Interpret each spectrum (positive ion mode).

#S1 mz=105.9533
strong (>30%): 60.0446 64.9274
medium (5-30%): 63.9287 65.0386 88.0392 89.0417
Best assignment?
No annotation. RT = 5.7 min

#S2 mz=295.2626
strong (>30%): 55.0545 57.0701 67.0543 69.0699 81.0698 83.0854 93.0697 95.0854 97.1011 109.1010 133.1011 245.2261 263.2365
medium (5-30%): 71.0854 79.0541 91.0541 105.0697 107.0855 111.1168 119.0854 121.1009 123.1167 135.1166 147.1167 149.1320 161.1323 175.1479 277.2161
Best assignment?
Tentatively the lipid FA 18:1;O methyl ester (C19H36O3, [M+H-H2O]+). (p = 0.66). RT = 5.8 min.
Peak assignments: 55.0545 C4H7+; 57.0701 C4H9+; 67.0543 C5H7+; 69.0699 C5H9+; 71.0854 C5H11+; 79.0541 C6H7+; 81.0698 C6H9+; 83.0854 C6H11+; 91.0541 C7H7+; 93.0697 C7H9+; 95.0854 C7H11+; 97.1011 C7H13+; 105.0697 C8H9+; 107.0855 C8H11+; 109.1010 C8H13+; 111.1168 C8H15+; 119.0854 C9H11+; 121.1009 C9H13+; 123.1167 C9H15+; 133.1011 C10H13+; 135.1166 C10H15+; 147.1167 C11H15+; 149.1320 C11H17+; 161.1323 C12H17+; 245.2261 C18H29+ (loss of CH6O2); 263.2365 C18H31O+ (loss of CH4O)

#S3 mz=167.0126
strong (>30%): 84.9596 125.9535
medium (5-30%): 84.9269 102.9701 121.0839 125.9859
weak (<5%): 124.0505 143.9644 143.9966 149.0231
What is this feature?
Likely inorganic or metal-containing ion. (p = 0.80). RT = 5.7 min

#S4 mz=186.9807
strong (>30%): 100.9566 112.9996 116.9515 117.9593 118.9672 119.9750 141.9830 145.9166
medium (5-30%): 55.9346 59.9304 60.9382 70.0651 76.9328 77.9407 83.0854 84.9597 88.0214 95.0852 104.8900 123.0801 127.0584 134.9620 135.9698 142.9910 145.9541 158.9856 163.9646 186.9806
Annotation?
Likely inorganic or metal-containing ion. (p = 0.80). RT = 5.8 min

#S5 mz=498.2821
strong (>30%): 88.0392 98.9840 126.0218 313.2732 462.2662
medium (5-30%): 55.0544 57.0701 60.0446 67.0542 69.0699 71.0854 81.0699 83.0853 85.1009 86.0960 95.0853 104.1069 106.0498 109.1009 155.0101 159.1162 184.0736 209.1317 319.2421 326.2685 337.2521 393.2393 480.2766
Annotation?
Tentatively the lipid LPS 16:0 (C22H44NO9P, [M+H]+). A better scan would help confirm this. (p = 0.51). RT = 5.8 min.
Peak assignments: 55.0544 C4H7+; 57.0701 C4H9+; 60.0446 C2H6NO+; 67.0542 C5H7+; 69.0699 C5H9+; 71.0854 C5H11+; 81.0699 C6H9+; 83.0853 C6H11+; 85.1009 C6H13+; 86.0960 C5H12N+; 88.0392 C3H6NO2+; 95.0853 C7H11+; 98.9840 H4O4P+; 104.1069 C5H14NO+; 106.0498 C3H8NO3+; 109.1009 C8H13+; 155.0101 C3H8O5P+; 159.1162 C12H15+; 184.0736 C5H15NO4P+; 209.1317 C16H17+; 313.2732 C19H37O3+; 326.2685 C19H36NO3+; 393.2393 C19H38O6P+

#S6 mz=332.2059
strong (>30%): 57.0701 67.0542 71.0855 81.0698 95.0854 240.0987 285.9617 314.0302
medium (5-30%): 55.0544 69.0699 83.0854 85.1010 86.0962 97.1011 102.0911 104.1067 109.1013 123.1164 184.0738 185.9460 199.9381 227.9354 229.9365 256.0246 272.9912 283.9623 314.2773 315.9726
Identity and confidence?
Likely formula C16H29NO6 ([M+H]+, ion C16H30NO6+). A better scan would help confirm this. (p = 0.72). RT = 5.7 min.
Peak assignments: 55.0544 C4H7+; 57.0701 C4H9+; 67.0542 C5H7+; 69.0699 C5H9+; 71.0855 C5H11+; 81.0698 C6H9+; 83.0854 C6H11+; 85.1010 C6H13+; 86.0962 C5H12N+; 95.0854 C7H11+; 97.1011 C7H13+; 102.0911 C5H12NO+; 104.1067 C5H14NO+; 109.1013 C8H13+; 123.1164 C9H15+

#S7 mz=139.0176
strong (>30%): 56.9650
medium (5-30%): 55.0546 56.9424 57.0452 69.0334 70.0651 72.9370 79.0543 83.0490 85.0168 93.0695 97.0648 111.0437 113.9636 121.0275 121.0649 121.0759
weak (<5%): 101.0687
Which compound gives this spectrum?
Likely calcium adduct ion: CaC4H7N2O+. A better scan would help confirm this. (p = 0.90). RT = 5.8 min

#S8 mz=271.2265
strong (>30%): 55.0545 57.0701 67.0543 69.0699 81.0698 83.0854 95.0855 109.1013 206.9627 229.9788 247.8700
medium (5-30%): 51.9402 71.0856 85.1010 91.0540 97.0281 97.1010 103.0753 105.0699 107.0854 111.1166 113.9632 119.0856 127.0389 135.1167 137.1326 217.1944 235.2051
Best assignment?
Best ion formula, uncertain: C16H31O3+. (p = 0.88). RT = 5.8 min.
Peak assignments: 55.0545 C4H7+; 57.0701 C4H9+; 67.0543 C5H7+; 69.0699 C5H9+; 71.0856 C5H11+; 81.0698 C6H9+; 83.0854 C6H11+; 85.1010 C6H13+; 91.0540 C7H7+; 95.0855 C7H11+; 97.0281 C5H5O2+; 97.1010 C7H13+; 103.0753 C5H11O2+; 105.0699 C8H9+; 107.0854 C8H11+; 109.1013 C8H13+; 111.1166 C8H15+; 119.0856 C9H11+; 135.1167 C10H15+; 137.1326 C10H17+; 217.1944 C16H25+ (loss of 3 H2O); 235.2051 C16H27O+ (loss of 2 H2O)

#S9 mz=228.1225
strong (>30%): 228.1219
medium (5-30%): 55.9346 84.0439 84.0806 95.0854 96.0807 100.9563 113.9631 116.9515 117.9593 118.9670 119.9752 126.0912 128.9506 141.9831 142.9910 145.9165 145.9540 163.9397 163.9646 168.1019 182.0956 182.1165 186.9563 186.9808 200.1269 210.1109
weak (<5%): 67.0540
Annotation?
Ion formula C11H18NO4+; adduct and structure open. Another ion of the same compound would help confirm this. RT = 5.8 min

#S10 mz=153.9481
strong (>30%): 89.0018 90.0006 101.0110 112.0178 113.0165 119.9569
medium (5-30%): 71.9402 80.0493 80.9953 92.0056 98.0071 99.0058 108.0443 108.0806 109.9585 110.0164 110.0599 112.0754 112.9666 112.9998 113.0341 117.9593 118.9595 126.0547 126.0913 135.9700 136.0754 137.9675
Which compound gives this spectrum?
Precursor loses CO2 to 109.9585. RT = 5.7 min

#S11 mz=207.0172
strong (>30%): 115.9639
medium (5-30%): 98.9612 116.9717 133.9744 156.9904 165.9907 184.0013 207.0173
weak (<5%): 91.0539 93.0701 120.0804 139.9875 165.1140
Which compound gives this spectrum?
Likely inorganic or metal-containing ion. (p = 0.80). RT = 5.8 min

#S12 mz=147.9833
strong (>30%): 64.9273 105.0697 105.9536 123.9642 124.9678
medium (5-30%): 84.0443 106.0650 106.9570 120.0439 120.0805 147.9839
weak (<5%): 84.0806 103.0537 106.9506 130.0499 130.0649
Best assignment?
Likely inorganic or metal-containing ion. (p = 0.80). RT = 5.9 min

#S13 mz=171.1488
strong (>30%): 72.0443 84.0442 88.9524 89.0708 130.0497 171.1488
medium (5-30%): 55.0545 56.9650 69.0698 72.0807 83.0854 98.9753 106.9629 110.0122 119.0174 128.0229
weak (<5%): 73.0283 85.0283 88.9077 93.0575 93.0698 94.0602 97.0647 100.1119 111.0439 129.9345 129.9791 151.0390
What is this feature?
Likely formula C9H18N2O ([M+H]+, ion C9H19N2O+). (p = 0.87). RT = 5.8 min.
Peak assignments: 55.0545 C4H7+; 69.0698 C5H9+; 72.0443 C3H6NO+ (loss of C6H13N); 72.0807 C4H10N+ (loss of C5H9NO); 83.0854 C6H11+ (loss of C3H8N2O); 84.0442 C4H6NO+ (loss of C5H13N); 89.0708 C3H9N2O+ (loss of C6H10); 93.0698 C7H9+ (loss of C2H10N2O); 97.0647 C6H9O+ (loss of C3H10N2); 100.1119 C6H14N+ (loss of C3H5NO); 171.1488 precursor
Candidates for C9H18N2O [M+H]+, with the chance of each: 3-Cyclohexyl-1,1-dimethylurea, CN(C)C(=O)NC1CCCCC1 46%; other 54%

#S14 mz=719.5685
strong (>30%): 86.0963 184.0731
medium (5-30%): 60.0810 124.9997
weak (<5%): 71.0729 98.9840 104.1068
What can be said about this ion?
Likely formula C39H79N2O7P ([M+H]+, ion C39H80N2O7P+). (p = 0.87). RT = 5.7 min.
Peak assignments: 60.0810 C3H10N+; 86.0963 C5H12N+; 104.1068 C5H14NO+; 124.9997 C2H6O4P+; 184.0731 C5H15NO4P+

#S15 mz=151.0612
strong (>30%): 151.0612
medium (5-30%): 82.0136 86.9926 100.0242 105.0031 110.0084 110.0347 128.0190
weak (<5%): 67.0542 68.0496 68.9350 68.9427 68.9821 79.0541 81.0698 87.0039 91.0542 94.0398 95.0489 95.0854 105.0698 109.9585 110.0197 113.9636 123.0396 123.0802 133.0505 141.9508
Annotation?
Ion formula C6H7N4O+; adduct and structure open. RT = 5.8 min

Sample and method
Source: Mus musculus
Acquired on: Q Exactive
Study design: Mouse stomach tissue and stomach content were profiled by untargeted LC-MS/MS to map the gut metabolome in Chagas disease. Infected and uninfected mice were sampled at two time points (12 and 89 days).
Run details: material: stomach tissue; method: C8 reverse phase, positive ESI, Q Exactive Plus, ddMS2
Data set: Mice GIMap Stomach Positive
